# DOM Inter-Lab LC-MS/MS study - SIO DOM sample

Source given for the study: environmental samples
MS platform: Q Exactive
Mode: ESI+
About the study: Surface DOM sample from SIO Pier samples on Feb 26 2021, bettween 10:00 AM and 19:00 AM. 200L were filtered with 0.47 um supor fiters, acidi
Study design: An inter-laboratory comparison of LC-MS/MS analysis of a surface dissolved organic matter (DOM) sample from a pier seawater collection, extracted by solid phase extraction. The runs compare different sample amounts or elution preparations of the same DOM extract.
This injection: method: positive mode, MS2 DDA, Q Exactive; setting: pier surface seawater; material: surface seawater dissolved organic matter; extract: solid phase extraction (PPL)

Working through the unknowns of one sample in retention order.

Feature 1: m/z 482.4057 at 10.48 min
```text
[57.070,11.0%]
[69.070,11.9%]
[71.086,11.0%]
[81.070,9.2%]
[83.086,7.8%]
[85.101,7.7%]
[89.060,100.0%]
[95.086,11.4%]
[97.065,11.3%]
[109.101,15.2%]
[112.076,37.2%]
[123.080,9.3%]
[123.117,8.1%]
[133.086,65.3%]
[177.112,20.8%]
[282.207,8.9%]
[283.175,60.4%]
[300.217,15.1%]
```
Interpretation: Best ion formula, uncertain: C25H56NO7+.
Peak formulas, by exact mass: 57.070 C4H9+; 69.070 C5H9+; 71.086 C5H11+; 81.070 C6H9+; 83.086 C6H11+; 85.101 C6H13+; 95.086 C7H11+; 97.065 C6H9O+; 109.101 C8H13+; 123.117 C9H15+; 283.175 C12H27O7+

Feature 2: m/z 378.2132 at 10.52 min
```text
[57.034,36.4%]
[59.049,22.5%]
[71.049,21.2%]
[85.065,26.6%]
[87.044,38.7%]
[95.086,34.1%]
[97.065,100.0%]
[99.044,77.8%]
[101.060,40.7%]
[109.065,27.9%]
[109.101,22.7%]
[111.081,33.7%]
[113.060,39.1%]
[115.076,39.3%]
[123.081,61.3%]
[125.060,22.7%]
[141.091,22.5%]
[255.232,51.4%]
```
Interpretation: C17H32NO8+; most likely C17H28O8 as [M+NH4]+. No structure assigned.
Peak formulas, by exact mass: 57.034 C3H5O+; 59.049 C3H7O+; 71.049 C4H7O+; 85.065 C5H9O+; 87.044 C4H7O2+; 95.086 C7H11+; 97.065 C6H9O+; 99.044 C5H7O2+; 101.060 C5H9O2+; 109.065 C7H9O+; 109.101 C8H13+; 111.081 C7H11O+; 113.060 C6H9O2+; 115.076 C6H11O2+; 125.060 C7H9O2+; 141.091 C8H13O2+
Chance of each structure for C17H28O8 [M+NH4]+: C(OCC(COCC1CO1)(COCC1CO1)COCC1CO1)C1CO1, p=18%; not listed, p=82%

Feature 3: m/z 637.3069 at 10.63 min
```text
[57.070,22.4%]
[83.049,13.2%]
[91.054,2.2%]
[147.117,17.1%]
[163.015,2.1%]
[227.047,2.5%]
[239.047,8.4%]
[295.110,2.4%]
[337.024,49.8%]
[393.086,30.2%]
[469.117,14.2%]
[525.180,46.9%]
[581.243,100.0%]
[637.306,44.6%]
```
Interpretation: [M+H]+ of C33H50O8P2; best candidate, uncertain: CC(C)(C)c1ccc(OP2(=O)OCC3(CO2)COP(=O)(Oc2ccc(C(C)(C)C)cc2C(C)(C)C)OC3)c(C(C)(C)C)c1. Likely class: Organic phosphoric acids and derivatives.
Peak formulas, by exact mass: 57.070 C4H9+; 83.049 C5H7O+; 147.117 C11H15+; 239.047 C11H12O4P+; 337.024 C11H15O8P2+; 393.086 C15H23O8P2+; 469.117 C21H27O8P2+; 525.180 C25H35O8P2+; 581.243 C29H43O8P2+ loss of C4H8; 637.306 precursor
Chance of each structure for C33H50O8P2 [M+H]+: CC(C)(C)c1ccc(OP2(=O)OCC3(CO2)COP(=O)(Oc2ccc(C(C)(C)C)cc2C(C)(C)C)OC3)c(C(C)(C)C)c1, p=65%; not listed, p=35%

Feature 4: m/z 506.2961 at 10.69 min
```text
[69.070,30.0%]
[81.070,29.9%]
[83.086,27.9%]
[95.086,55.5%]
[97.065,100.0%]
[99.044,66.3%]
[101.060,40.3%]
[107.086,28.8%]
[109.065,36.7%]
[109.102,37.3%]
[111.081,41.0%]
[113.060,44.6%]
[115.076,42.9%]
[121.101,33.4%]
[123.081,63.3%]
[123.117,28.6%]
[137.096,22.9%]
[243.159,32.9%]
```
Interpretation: Ranked ion formulas (unconfirmed): C24H44NO10+, score 0.81; C28H44NO5S+, score 0.11. Top candidate: [M+NH4]+ of C24H40O10. Under C24H44NO10+: assigned ions: 243.159 C13H23O4+, 137.096 C9H13O+, 123.117 C9H15+, 115.076 C6H11O2+, 113.060 C6H9O2+, 111.081 C7H11O+, 109.102 C8H13+, 109.065 C7H9O+, 107.086 C8H11+, 101.060 C5H9O2+, 99.044 C5H7O2+, 97.065 C6H9O+, 95.086 C7H11+, 83.086 C6H11+, 81.070 C6H9+, 69.070 C5H9+. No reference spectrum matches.

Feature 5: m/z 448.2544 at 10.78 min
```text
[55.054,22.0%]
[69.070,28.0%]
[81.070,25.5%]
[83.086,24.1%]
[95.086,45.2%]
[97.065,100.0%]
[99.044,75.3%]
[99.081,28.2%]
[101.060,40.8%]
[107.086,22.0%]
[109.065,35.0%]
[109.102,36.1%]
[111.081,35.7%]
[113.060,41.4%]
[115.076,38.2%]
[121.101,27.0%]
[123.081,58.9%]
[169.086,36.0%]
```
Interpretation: Ranked ion formulas (unconfirmed): C21H38NO9+, score 0.87. Top candidate: [M+NH4]+ of C21H34O9. Under C21H38NO9+: fragments: 169.086 C9H13O3+, 115.076 C6H11O2+, 113.060 C6H9O2+, 111.081 C7H11O+, 109.102 C8H13+, 109.065 C7H9O+, 107.086 C8H11+, 101.060 C5H9O2+, 99.081 C6H11O+, 99.044 C5H7O2+, 97.065 C6H9O+, 95.086 C7H11+, 83.086 C6H11+, 81.070 C6H9+, 69.070 C5H9+, 55.054 C4H7+. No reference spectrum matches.

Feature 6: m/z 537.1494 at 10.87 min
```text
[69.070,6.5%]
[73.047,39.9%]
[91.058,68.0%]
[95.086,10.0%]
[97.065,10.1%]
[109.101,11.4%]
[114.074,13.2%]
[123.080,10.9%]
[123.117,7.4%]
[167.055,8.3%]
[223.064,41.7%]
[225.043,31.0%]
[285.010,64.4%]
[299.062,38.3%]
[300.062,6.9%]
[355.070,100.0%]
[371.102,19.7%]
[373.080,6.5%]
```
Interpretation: Likely siloxane background ion.

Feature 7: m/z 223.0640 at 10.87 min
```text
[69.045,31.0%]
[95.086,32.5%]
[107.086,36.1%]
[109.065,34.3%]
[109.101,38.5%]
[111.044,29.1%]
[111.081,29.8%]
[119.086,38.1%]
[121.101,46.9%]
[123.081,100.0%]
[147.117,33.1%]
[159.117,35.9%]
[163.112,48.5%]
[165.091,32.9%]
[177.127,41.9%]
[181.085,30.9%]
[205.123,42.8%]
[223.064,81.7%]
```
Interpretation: Low-mass fragments fit 119.086 C9H11+, 111.081 C7H11O+, 109.065 C7H9O+, 107.086 C8H11+, 95.086 C7H11+, 69.045 C3H5N2+. No formula scored well. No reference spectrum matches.

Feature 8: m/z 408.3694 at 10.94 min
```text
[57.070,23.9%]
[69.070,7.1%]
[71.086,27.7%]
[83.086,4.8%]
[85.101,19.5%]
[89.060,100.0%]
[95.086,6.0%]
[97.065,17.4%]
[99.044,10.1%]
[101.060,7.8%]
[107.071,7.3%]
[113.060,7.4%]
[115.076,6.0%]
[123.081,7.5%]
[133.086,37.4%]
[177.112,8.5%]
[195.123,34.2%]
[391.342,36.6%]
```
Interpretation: Tentatively 2-[2-[2-(2-tetradecoxyethoxy)ethoxy]ethoxy]ethanol, CCCCCCCCCCCCCCOCCOCCOCCOCCO or a related isomer (C22H46O5, [M+NH4]+). Likely class: Organooxygen compounds.
Peak formulas, by exact mass: 57.070 C4H9+; 69.070 C5H9+; 71.086 C5H11+; 83.086 C6H11+; 85.101 C6H13+; 95.086 C7H11+; 97.065 C6H9O+; 99.044 C5H7O2+; 101.060 C5H9O2+; 107.071 C4H11O3+; 113.060 C6H9O2+; 115.076 C6H11O2+; 195.123 C8H19O5+; 391.342 C22H47O5+ loss of NH3
Chance of each structure for C22H46O5 [M+NH4]+: 2-[2-[2-(2-tetradecoxyethoxy)ethoxy]ethoxy]ethanol, CCCCCCCCCCCCCCOCCOCCOCCOCCO, p=63%; not listed, p=37%

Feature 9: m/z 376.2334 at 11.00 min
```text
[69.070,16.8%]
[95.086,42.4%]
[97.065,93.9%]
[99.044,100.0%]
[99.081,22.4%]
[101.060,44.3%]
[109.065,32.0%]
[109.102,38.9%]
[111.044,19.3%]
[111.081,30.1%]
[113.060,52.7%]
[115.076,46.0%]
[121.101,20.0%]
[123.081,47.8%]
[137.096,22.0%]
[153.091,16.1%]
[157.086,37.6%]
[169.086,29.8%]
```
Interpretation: Best ion formula, uncertain: C18H34NO7+.
Peak formulas, by exact mass: 69.070 C5H9+; 95.086 C7H11+; 97.065 C6H9O+; 99.044 C5H7O2+; 99.081 C6H11O+; 101.060 C5H9O2+; 109.065 C7H9O+; 109.102 C8H13+; 111.044 C6H7O2+; 111.081 C7H11O+; 113.060 C6H9O2+; 115.076 C6H11O2+; 137.096 C9H13O+; 153.091 C9H13O2+; 157.086 C8H13O3+; 169.086 C9H13O3+

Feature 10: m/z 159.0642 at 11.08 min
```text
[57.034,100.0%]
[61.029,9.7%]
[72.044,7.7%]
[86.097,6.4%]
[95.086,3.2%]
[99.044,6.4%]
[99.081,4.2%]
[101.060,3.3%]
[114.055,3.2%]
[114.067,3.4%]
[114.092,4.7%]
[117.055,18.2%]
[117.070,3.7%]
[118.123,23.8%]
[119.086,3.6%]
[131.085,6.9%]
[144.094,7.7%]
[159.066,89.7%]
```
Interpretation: C7H11O4+; most likely C7H10O4 as [M+H]+. No structure assigned.
Peak formulas, by exact mass: 57.034 C3H5O+; 61.029 C2H5O2+ loss of C5H6O2; 99.044 C5H7O2+ loss of C2H4O2; 117.055 C5H9O3+ loss of C2H2O; 159.066 precursor

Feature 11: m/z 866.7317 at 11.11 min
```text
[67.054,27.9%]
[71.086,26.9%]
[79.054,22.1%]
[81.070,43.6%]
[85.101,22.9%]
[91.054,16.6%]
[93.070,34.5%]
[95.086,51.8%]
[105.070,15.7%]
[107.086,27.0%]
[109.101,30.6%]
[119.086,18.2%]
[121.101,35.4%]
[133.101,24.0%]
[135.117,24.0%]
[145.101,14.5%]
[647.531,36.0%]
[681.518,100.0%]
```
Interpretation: Low-mass fragments fit 145.101 C11H13+, 135.117 C10H15+, 133.101 C10H13+, 119.086 C9H11+, 109.101 C8H13+, 107.086 C8H11+, 105.070 C8H9+, 95.086 C7H11+, 93.070 C7H9+, 91.054 C7H7+, 85.101 C6H13+, 81.070 C6H9+, 79.054 C6H7+, 71.086 C5H11+, 67.054 C5H7+. No formula scored well. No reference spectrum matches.

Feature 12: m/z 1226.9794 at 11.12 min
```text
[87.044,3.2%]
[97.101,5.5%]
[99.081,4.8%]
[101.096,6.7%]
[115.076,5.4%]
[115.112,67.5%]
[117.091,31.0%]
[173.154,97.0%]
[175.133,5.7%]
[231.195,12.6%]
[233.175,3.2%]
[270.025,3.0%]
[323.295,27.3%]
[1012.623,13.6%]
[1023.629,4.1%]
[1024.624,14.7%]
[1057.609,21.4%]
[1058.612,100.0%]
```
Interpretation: Low-mass fragments fit 173.154 C10H21O2+, 117.091 C6H13O2+, 115.112 C7H15O+, 115.076 C6H11O2+, 101.096 C6H13O+, 97.101 C7H13+. No formula scored well. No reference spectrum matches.

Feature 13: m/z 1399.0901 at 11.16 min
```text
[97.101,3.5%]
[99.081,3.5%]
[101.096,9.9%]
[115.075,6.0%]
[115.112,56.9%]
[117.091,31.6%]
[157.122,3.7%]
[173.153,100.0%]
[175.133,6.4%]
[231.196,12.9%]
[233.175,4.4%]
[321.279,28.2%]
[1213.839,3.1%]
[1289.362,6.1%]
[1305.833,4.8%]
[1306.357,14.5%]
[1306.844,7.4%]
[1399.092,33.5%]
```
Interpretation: Low-mass fragments fit 173.153 C10H21O2+, 117.091 C6H13O2+, 115.112 C7H15O+, 115.075 C6H11O2+, 101.096 C6H13O+. No formula scored well. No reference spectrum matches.

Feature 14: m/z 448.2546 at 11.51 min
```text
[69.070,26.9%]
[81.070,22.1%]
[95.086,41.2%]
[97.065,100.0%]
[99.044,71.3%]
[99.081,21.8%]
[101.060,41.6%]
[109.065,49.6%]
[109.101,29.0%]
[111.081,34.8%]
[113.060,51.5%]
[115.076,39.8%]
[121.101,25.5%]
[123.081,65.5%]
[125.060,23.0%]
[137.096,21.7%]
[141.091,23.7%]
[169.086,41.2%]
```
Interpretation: Ranked ion formulas (unconfirmed): C21H38NO9+, score 0.86. Top candidate: [M+NH4]+ of C21H34O9. Under C21H38NO9+: peaks explained: 169.086 C9H13O3+, 141.091 C8H13O2+, 137.096 C9H13O+, 125.060 C7H9O2+, 115.076 C6H11O2+, 113.060 C6H9O2+, 111.081 C7H11O+, 109.101 C8H13+, 109.065 C7H9O+, 101.060 C5H9O2+, 99.081 C6H11O+, 99.044 C5H7O2+, 97.065 C6H9O+, 95.086 C7H11+, 81.070 C6H9+, 69.070 C5H9+. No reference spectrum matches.

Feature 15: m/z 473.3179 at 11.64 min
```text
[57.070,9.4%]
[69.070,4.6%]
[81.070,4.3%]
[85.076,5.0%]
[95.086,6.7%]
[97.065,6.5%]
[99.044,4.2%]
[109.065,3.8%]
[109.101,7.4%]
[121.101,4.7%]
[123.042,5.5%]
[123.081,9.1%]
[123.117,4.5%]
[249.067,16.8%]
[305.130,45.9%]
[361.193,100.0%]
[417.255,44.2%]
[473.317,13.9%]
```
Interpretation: Mass differences fit C4H8 to 417.255. Low-mass fragments fit 109.101 C8H13+, 97.065 C6H9O+, 95.086 C7H11+, 85.076 C4H9N2+, 57.070 C4H9+. No formula scored well. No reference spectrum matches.

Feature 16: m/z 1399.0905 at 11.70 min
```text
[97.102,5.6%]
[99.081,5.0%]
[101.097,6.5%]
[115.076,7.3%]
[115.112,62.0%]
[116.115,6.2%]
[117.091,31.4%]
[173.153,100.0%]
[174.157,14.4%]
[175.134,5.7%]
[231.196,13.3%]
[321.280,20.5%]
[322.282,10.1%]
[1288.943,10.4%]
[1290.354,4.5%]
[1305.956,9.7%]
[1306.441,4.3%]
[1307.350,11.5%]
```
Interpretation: Low-mass fragments fit 117.091 C6H13O2+, 115.112 C7H15O+, 115.076 C6H11O2+, 101.097 C6H13O+, 97.102 C7H13+. No formula scored well. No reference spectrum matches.

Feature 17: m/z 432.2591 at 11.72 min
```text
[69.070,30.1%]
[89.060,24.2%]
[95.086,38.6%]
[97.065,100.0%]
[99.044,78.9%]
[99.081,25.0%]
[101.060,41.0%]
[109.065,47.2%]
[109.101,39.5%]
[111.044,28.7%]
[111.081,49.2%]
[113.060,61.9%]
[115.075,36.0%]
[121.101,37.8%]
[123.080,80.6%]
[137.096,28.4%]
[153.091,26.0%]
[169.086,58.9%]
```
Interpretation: C21H38NO8+; most likely C21H34O8 as [M+NH4]+. No structure assigned.
Peak formulas, by exact mass: 69.070 C5H9+; 89.060 C4H9O2+; 95.086 C7H11+; 97.065 C6H9O+; 99.044 C5H7O2+; 99.081 C6H11O+; 101.060 C5H9O2+; 109.065 C7H9O+; 109.101 C8H13+; 111.044 C6H7O2+; 111.081 C7H11O+; 113.060 C6H9O2+; 115.075 C6H11O2+; 137.096 C9H13O+; 153.091 C9H13O2+; 169.086 C9H13O3+

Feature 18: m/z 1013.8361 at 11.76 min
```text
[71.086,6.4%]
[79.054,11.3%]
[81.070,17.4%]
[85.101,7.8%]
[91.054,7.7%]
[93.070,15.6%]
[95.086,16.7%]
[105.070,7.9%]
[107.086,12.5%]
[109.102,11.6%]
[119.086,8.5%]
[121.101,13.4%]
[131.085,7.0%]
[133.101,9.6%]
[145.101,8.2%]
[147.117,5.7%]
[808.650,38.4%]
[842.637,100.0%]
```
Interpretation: Low-mass fragments fit 147.117 C11H15+, 145.101 C11H13+, 133.101 C10H13+, 131.085 C10H11+, 119.086 C9H11+, 109.102 C8H13+, 107.086 C8H11+, 105.070 C8H9+, 95.086 C7H11+, 93.070 C7H9+, 91.054 C7H7+, 85.101 C6H13+, 81.070 C6H9+, 79.054 C6H7+, 71.086 C5H11+. No formula scored well. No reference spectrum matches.

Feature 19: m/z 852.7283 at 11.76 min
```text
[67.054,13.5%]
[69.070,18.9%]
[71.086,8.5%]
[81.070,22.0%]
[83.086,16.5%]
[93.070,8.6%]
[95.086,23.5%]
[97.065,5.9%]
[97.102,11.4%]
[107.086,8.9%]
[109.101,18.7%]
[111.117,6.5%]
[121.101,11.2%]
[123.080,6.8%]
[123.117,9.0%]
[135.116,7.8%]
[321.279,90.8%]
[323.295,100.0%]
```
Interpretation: C51H98NO8+; most likely C51H94O8 as [M+NH4]+. No structure assigned.
Peak formulas, by exact mass: 67.054 C5H7+; 69.070 C5H9+; 71.086 C5H11+; 81.070 C6H9+; 83.086 C6H11+; 93.070 C7H9+; 95.086 C7H11+; 97.065 C6H9O+; 97.102 C7H13+; 107.086 C8H11+; 109.101 C8H13+; 111.117 C8H15+; 123.117 C9H15+; 135.116 C10H15+; 321.279 C21H37O2+; 323.295 C21H39O2+

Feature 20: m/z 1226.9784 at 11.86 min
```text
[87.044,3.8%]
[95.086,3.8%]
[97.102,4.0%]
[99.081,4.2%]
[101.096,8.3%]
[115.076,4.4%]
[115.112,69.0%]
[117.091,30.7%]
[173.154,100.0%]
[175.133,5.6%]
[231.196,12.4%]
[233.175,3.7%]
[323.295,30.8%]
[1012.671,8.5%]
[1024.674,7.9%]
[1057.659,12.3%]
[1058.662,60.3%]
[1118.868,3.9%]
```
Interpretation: Low-mass fragments fit 173.154 C10H21O2+, 117.091 C6H13O2+, 115.112 C7H15O+, 101.096 C6H13O+. No formula scored well. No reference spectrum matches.

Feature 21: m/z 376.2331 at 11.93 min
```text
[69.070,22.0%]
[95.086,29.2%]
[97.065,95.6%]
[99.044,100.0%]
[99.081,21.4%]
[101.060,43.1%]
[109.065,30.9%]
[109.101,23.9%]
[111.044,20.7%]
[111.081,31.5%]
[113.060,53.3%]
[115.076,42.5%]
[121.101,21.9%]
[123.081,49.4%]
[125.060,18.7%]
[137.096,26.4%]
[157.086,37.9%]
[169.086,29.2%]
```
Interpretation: Best ion formula, uncertain: C18H34NO7+.
Peak formulas, by exact mass: 69.070 C5H9+; 95.086 C7H11+; 97.065 C6H9O+; 99.044 C5H7O2+; 99.081 C6H11O+; 101.060 C5H9O2+; 109.065 C7H9O+; 109.101 C8H13+; 111.044 C6H7O2+; 111.081 C7H11O+; 113.060 C6H9O2+; 115.076 C6H11O2+; 125.060 C7H9O2+; 137.096 C9H13O+; 157.086 C8H13O3+; 169.086 C9H13O3+
Chance of each structure for C18H30O7 [M+NH4]+: COC(=O)C=C(C)C(O)C1OCC(CC=CC(C)C(C)O)C(O)C1O, p=14%; COC(=O)C=C(C)CC1OCC(O)(CC=CC(C)C(C)O)C(O)C1O, p=4%; not listed, p=82%

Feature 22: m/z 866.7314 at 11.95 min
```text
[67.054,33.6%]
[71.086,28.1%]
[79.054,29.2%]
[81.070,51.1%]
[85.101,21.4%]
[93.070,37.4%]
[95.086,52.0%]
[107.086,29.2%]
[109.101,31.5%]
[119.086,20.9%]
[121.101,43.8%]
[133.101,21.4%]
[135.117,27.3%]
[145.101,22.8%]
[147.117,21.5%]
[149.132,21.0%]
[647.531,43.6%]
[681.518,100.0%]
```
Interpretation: Low-mass fragments fit 149.132 C11H17+, 147.117 C11H15+, 145.101 C11H13+, 135.117 C10H15+, 133.101 C10H13+, 119.086 C9H11+, 109.101 C8H13+, 107.086 C8H11+, 95.086 C7H11+, 93.070 C7H9+, 85.101 C6H13+, 81.070 C6H9+, 79.054 C6H7+, 71.086 C5H11+, 67.054 C5H7+. No formula scored well. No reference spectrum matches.

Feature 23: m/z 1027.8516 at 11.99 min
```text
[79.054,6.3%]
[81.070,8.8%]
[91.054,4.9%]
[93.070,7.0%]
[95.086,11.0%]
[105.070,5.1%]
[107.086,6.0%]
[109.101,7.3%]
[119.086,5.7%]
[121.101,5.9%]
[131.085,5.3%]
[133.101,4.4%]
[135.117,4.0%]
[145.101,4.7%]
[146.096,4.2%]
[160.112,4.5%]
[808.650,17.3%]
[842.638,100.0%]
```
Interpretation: Low-mass fragments fit 131.085 C10H11+, 119.086 C9H11+, 109.101 C8H13+, 107.086 C8H11+, 105.070 C8H9+, 95.086 C7H11+, 93.070 C7H9+, 81.070 C6H9+, 79.054 C6H7+. No formula scored well. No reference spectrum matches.

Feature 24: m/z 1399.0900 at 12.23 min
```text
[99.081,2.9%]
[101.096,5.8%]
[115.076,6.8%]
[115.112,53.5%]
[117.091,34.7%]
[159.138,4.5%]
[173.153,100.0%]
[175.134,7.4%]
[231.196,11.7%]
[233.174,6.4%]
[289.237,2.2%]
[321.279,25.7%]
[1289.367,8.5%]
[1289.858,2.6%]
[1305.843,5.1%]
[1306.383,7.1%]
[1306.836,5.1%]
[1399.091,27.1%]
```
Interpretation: Low-mass fragments fit 117.091 C6H13O2+, 115.112 C7H15O+, 115.076 C6H11O2+, 101.096 C6H13O+. No formula scored well. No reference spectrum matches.

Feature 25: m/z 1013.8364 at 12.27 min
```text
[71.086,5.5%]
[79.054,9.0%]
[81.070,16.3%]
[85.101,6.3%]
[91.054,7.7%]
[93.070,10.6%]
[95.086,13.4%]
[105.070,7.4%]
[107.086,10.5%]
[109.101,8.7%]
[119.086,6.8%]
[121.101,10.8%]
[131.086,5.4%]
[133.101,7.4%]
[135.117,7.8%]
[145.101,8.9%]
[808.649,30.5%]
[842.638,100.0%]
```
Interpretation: Low-mass fragments fit 145.101 C11H13+, 135.117 C10H15+, 133.101 C10H13+, 131.086 C10H11+, 119.086 C9H11+, 109.101 C8H13+, 107.086 C8H11+, 105.070 C8H9+, 95.086 C7H11+, 93.070 C7H9+, 91.054 C7H7+, 85.101 C6H13+, 81.070 C6H9+, 79.054 C6H7+, 71.086 C5H11+. No formula scored well. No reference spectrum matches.
